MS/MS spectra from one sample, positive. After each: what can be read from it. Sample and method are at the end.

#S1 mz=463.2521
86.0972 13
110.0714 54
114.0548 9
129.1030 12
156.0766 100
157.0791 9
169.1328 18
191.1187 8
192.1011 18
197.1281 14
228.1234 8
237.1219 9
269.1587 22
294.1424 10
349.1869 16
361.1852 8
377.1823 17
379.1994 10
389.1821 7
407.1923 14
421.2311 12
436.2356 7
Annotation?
Low-mass fragments fit 156.0766 C6H10N3O2+, 114.0548 C5H8NO2+, 110.0714 C5H8N3+. Often a marker: 110.0714 (histidine immonium); isomers are possible. tR 2.4 min.

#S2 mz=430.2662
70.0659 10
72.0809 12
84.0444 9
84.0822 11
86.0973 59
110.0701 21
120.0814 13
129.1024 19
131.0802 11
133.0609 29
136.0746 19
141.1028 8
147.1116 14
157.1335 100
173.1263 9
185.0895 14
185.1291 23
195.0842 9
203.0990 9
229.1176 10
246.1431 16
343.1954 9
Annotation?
Ion formula probably C19H36N5O6+. Estimated probability 0.53. tR 2.4 min.
Assigned peaks: 70.0659: C4H8N+ | 72.0809: C4H10N+ | 84.0444: C4H6NO+ | 86.0973: C5H12N+ | 133.0609: C4H9N2O3+ | 136.0746: C6H8N4+• | 141.1028: C7H13N2O+ | 157.1335: C8H17N2O+ | 185.1291: C9H17N2O2+ | 229.1176: C10H17N2O4+

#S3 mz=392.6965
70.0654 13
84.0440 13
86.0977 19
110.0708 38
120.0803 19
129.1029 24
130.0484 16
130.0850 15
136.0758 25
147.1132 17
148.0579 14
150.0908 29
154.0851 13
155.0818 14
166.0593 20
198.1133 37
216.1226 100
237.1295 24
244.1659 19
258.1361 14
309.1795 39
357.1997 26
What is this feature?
Low-mass fragments fit 155.0818 C7H11N2O2+, 147.1132 C6H15N2O2+, 136.0758 C8H10NO+, 110.0708 C5H8N3+, 84.0440 C4H6NO+, 70.0654 C4H8N+. Often a marker: 136.0758 (tyrosine immonium), 110.0708 (histidine immonium); isomers are possible. tR 2.4 min.

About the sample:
Source: Mus musculus
MS platform: impact
Preparation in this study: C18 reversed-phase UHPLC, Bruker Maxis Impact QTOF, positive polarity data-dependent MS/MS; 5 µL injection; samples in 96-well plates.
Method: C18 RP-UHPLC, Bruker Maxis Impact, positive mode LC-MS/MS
Tags: GNPS, Metabolomics, mus musculus
Repository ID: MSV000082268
